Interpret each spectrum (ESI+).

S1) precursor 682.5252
81.0702 13 C6H9+
83.0857 11 C6H11+
85.0649 5 C5H9O+
91.0544 4
93.0698 5 C7H9+
95.0855 15 C7H11+
97.1012 7 C7H13+
107.0858 4 C8H11+
109.1013 98 C8H13+
119.0855 7 C9H11+
121.1013 6
123.1166 4 C9H15+
135.1169 6 C10H15+
137.0965 5 C9H13O+
149.1329 6 C11H17+
155.1066 8 C9H15O2+
173.1175 30 C9H17O3+
247.2421 3
265.2523 4 C18H33O+
383.2429 77 C21H35O6+
493.3895 100 C30H53O5+
Annotation: Ion formula probably C39H72NO8+. Retention 12.6 min.

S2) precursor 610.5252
81.0700 4 C6H9+
83.0854 3
89.0598 100
95.0856 6 C7H11+
97.1010 5 C7H13+
109.1012 6 C8H13+
121.1010 4
123.1175 3
133.0860 74
177.1124 25
195.1228 4 C8H19O5+
239.1497 5 C10H23O6+
283.1753 93 C12H27O7+
311.2947 76 C20H39O2+
Annotation: Ion formula probably C33H72NO8+. Confidence 0.53. Retention 12.0 min.
Structure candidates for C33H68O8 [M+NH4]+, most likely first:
  0.06 CCCCCCCCCCCCCCCCCCCOCCOCCOCCOCCOCCOCCOCCO (in silico)
  0.05 CCCCCCCCCCCCCCCCCCOCC(C)OCCOCCOCCOCCOCCOCCO (in silico)
  0.89 other

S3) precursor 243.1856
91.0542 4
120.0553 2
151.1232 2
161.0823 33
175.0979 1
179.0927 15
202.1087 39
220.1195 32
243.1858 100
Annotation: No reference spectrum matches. No confident formula. By mass alone: 91.0542 C7H7+. Retention 12.9 min.

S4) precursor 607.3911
251.0465 5 C12H12O4P+
327.0785 49 C18H16O4P+
397.1567 38 C23H26O4P+
467.2350 50 C28H36O4P+
537.3133 100 C33H46O4P+ (loss of C5H10)
607.3915 13 precursor
Annotation: C38H56O4P+; most likely C38H55O4P as [M+H]+. No structure assigned. Confidence 0.88. Retention 12.8 min.
Structure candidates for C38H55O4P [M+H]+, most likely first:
  0.10 CCC(C)(C)c1ccc(OP(=O)(Oc2ccccc2)Oc2ccc(C(C)(C)CC)cc2C(C)(C)CC)c(C(C)(C)CC)c1 (in silico)
  0.06 CCC(C)(C)c1ccc(OP(=O)(Oc2ccc(C(C)(C)CC)cc2)Oc2ccc(C(C)(C)CC)cc2C(C)(C)CC)cc1 (in silico)
  0.84 other

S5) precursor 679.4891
83.0857 7 C6H11+
84.0810 14 C5H10N+
85.0762 7 C4H9N2+
95.0856 8 C7H11+
97.1012 15 C7H13+
109.1013 12 C8H13+
117.0912 7 C6H13O2+
123.1171 15 C9H15+
130.0867 8 C6H12NO2+
133.1015 7
141.1279 7 C9H17O+
147.1127 20 C6H15N2O2+
153.0914 8 C9H13O2+
181.1225 7 C11H17O2+
189.1638 11 C14H21+
193.1223 12 C12H17O2+
231.1746 8 C16H23O+
249.1854 19 C16H25O2+
267.1958 70 C16H27O3+
395.2902 9 C22H39N2O4+
413.3014 100 C22H41N2O5+
679.4926 52 precursor
Annotation: Ion formula probably C38H67N2O8+. Confidence 0.60. Retention 11.8 min.

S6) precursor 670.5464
81.0701 11 C6H9+
83.0857 15 C6H11+
85.0761 12
93.0702 9 C7H9+
95.0857 20 C7H11+
97.0651 10 C6H9O+
97.1013 25 C7H13+
101.0964 23 C6H13O+
107.0855 9 C8H11+
109.1015 16 C8H13+
111.1168 13 C8H15+
113.1326 44 C8H17+
115.0756 15 C6H11O2+
117.0911 100 C6H13O2+
121.1012 9
123.1166 8 C9H15+
135.1171 7 C10H15+
171.1742 23 C11H23O+
175.1331 14 C9H19O3+
229.2170 26 C14H29O2+
233.1748 9 C12H25O4+
287.2595 11
Annotation: C35H76NO10+; most likely C35H72O10 as [M+NH4]+. No structure assigned. Likely class: Organooxygen compounds. Confidence 0.90. Retention 11.8 min.
Structure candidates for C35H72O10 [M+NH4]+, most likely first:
  0.14 CCCCCCCCOCC(C)OCC(C)OCC(C)OCC(C)OCC(C)OCC(C)OCC(C)OCC(C)OCC(C)O (in silico)
  0.86 other

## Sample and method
Source given for the study: environmental samples
Mass spectrometer: Q Exactive
Study design: Non-targeted LC-MS/MS of solid-phase extracted (PPL) dissolved organic matter from coastal water and sea spray aerosol filters near the polluted river, compared with a reference pier site. The study asks whether anthropogenic chemicals and bacteria from coastal water pollution transfer to coastal aerosol.
This injection: material: aerosol filter extract
Data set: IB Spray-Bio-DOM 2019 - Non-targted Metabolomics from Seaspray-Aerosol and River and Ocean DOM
